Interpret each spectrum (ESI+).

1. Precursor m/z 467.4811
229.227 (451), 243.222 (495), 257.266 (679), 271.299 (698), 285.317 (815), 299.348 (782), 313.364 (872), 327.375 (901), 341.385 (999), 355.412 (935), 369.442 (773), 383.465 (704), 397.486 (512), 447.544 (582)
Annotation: Ion formula probably C31H63O2+. This scan alone may not settle the call. Some main peaks are unassigned, so the spectrum may be mixed. tR 66.7 min.

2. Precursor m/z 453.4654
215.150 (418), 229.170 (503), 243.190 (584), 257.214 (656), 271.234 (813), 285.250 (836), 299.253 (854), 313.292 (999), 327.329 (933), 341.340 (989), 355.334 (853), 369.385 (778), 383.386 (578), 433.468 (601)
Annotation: Ion formula probably C30H61O2+. Some main peaks are unassigned, so the spectrum may be mixed. tR 65.7 min.

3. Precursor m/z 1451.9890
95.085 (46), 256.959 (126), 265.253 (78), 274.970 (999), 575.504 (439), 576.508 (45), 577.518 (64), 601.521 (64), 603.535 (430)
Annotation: Ion C79H146NaO17P2+, likely [M+Na]+ of C79H146O17P2; structure open. (p = 0.79). tR 66.9 min.
Fragment ions: 274.970 C3H10NaO9P2+; 265.253 C18H33O+; 256.959 C3H8NaO8P2+; 95.085 C7H11+

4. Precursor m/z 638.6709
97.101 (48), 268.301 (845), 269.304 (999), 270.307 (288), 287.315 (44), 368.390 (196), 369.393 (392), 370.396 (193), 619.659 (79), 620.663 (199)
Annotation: The ion is C42H86NO2+. What was isolated is the M+2 isotope of that ion. tR 67.0 min.

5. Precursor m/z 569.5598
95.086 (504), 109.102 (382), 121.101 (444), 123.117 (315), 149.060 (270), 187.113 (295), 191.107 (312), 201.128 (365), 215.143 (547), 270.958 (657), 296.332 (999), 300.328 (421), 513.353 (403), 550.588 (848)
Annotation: Low-mass fragments fit 123.117 C9H15+, 121.101 C9H13+, 109.102 C8H13+, 95.086 C7H11+. No formula scored well. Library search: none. tR 64.9 min.

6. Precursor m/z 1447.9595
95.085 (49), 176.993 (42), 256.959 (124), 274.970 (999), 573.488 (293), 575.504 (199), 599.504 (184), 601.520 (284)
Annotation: Ion formula probably C79H142NaO17P2+. (p = 0.66). tR 65.4 min.
Fragment ions: 274.970 C3H10NaO9P2+; 256.959 C3H8NaO8P2+; 176.993 C3H7NaO5P+; 95.085 C7H11+

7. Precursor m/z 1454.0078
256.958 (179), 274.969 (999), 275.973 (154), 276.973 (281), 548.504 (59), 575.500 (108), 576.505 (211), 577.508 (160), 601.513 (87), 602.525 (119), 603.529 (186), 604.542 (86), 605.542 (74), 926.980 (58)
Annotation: Ion formula probably C81H147O17P2+. Another ion of the same compound would help confirm this. tR 66.1 min.

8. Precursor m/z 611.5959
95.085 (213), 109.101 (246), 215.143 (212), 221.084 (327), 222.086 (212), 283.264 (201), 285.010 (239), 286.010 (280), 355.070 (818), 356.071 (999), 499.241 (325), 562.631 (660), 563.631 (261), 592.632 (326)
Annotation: Low-mass fragments fit 109.101 C8H13+, 95.085 C7H11+. No formula scored well. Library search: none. tR 66.9 min.

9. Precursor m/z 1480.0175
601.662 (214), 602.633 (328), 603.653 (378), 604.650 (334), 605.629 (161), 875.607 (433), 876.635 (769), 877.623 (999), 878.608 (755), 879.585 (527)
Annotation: Ion formula probably C81H148NaO17P2+. What was isolated is the M+2 isotope of that ion. tR 66.8 min.

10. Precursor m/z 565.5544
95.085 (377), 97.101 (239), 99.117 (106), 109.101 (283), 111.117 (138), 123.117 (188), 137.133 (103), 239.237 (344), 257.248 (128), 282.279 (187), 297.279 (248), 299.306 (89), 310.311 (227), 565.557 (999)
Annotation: Ion formula probably C37H73O3+. Another ion of the same compound would help confirm this. (p = 0.71). tR 65.2 min.
Fragment ions: 565.557 C37H73O3+ precursor; 297.279 C19H37O2+; 257.248 C16H33O2+; 239.237 C16H31O+; 137.133 C10H17+; 123.117 C9H15+; 111.117 C8H15+; 109.101 C8H13+; 99.117 C7H15+; 97.101 C7H13+; 95.085 C7H11+

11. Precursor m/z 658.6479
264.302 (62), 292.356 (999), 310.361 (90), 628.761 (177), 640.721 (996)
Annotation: The ion is C44H84NO2+. This scan alone may not settle the call. Some main peaks are unassigned, so the spectrum may be mixed. tR 65.4 min.

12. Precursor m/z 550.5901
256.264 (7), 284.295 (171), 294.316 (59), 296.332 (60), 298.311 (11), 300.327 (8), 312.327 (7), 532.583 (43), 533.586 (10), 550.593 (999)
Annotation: Ion formula probably C37H76NO+. This scan alone may not settle the call. (p = 0.86). tR 66.1 min.
Fragment ions: 550.593 C37H76NO+ precursor; 532.583 C37H74N+ (loss of H2O); 312.327 C20H42NO+; 300.327 C19H42NO+; 298.311 C19H40NO+; 296.332 C20H42N+; 294.316 C20H40N+; 284.295 C18H38NO+; 256.264 C16H34NO+

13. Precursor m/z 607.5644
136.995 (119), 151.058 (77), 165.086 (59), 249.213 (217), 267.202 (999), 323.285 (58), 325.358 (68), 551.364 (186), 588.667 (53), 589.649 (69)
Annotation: The ion is C39H75O4+. This scan alone may not settle the call. tR 65.2 min.

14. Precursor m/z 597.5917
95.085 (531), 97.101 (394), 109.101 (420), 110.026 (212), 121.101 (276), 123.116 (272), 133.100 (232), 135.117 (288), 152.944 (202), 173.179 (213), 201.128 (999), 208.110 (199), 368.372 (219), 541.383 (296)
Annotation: Ion formula probably C37H77N2O3+. Another ion of the same compound would help confirm this. tR 66.8 min.

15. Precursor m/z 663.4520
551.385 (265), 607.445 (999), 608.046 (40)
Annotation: The ion is C42H64O4P+. This scan alone may not settle the call. Some main peaks are unassigned, so the spectrum may be mixed. tR 66.0 min.

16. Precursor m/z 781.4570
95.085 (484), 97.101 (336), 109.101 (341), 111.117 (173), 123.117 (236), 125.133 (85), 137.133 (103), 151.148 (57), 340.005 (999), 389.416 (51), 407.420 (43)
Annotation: Low-mass fragments fit 151.148 C11H19+, 137.133 C10H17+, 125.133 C9H17+, 123.117 C9H15+, 111.117 C8H15+, 109.101 C8H13+, 97.101 C7H13+, 95.085 C7H11+. No formula scored well. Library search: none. tR 65.9 min.

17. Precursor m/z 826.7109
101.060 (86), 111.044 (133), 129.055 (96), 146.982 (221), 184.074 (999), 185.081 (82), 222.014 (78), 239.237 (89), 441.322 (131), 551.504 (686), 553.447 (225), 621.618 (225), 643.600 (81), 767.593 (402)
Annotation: Low-mass fragments fit 129.055 C6H9O3+, 111.044 C6H7O2+, 101.060 C5H9O2+. No formula scored well. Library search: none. tR 66.8 min.

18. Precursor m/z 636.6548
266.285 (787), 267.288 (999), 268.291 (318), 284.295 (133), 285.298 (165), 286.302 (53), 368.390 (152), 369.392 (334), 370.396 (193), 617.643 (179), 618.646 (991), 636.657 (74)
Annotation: Ion formula probably C42H84NO2+. What was isolated is the M+2 isotope of that ion. tR 65.8 min.

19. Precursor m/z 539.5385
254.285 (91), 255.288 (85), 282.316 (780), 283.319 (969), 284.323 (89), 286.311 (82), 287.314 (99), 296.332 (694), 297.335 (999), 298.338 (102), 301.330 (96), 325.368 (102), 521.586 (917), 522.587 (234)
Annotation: The ion is C35H71O3+. This scan alone may not settle the call. tR 66.7 min.

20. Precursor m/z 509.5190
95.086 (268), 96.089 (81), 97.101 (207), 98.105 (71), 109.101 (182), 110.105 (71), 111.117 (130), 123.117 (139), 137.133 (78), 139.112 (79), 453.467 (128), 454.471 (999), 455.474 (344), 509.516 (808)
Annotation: Low-mass fragments fit 139.112 C9H15O+, 137.133 C10H17+, 123.117 C9H15+, 111.117 C8H15+, 109.101 C8H13+, 97.101 C7H13+, 95.086 C7H11+. No formula scored well. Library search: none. tR 65.8 min.

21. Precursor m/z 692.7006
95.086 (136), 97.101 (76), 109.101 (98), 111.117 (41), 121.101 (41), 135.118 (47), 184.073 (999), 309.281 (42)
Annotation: Low-mass fragments fit 109.101 C8H13+, 97.101 C7H13+, 95.086 C7H11+. No formula scored well. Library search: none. tR 65.5 min.

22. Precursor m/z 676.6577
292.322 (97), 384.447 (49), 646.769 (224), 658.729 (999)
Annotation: Likely inorganic or metal-containing ion. (p = 0.80). tR 66.2 min.

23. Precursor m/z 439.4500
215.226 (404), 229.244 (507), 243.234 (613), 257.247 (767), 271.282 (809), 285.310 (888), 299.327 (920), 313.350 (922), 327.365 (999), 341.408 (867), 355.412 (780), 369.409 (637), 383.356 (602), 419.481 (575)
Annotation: Ion formula probably C29H59O2+. This scan alone may not settle the call. Some main peaks are unassigned, so the spectrum may be mixed. tR 64.8 min.

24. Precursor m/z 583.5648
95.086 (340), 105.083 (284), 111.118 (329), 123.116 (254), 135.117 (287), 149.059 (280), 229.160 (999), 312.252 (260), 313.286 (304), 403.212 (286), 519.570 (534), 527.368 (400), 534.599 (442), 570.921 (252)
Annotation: Ion formula probably C37H75O4+. tR 65.3 min.

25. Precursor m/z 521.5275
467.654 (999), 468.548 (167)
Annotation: Likely inorganic or metal-containing ion. (p = 0.65). tR 66.6 min.

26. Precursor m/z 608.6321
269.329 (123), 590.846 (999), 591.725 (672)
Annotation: Ion formula probably C40H82NO2+. Some main peaks are unassigned, so the spectrum may be mixed. tR 65.5 min.

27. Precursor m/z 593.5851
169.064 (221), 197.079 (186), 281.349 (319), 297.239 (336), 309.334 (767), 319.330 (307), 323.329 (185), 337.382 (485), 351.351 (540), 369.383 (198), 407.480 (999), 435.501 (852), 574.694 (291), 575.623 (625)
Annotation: Ion formula probably C39H77O3+. This scan alone may not settle the call. tR 66.9 min.

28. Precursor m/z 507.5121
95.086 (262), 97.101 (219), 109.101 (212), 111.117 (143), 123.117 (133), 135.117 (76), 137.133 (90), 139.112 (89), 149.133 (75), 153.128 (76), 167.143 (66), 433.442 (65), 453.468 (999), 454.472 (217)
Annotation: Ion formula probably C34H67O2+. (p = 0.52). tR 65.7 min.
Fragment ions: 453.468 C30H61O2+ (loss of C4H6); 433.442 C30H57O+ (loss of C4H10O); 167.143 C11H19O+; 153.128 C10H17O+; 149.133 C11H17+; 139.112 C9H15O+; 137.133 C10H17+; 135.117 C10H15+; 123.117 C9H15+; 111.117 C8H15+; 109.101 C8H13+; 97.101 C7H13+; 95.086 C7H11+

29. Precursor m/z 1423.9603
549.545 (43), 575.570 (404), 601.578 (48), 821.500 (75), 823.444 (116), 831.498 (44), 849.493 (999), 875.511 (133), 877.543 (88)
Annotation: Ion formula probably C77H142NaO17P2+. This scan alone may not settle the call. Some main peaks are unassigned, so the spectrum may be mixed. tR 65.7 min.

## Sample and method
Species: Homo sapiens
Mass spectrometer: LTQ Orbitrap Velos
Method: lipidomics, positive mode
Treatment: MERS-CoV delta4b mutant infection
Material: Calu-3 2B4 cells
Time: 12 hours
Study: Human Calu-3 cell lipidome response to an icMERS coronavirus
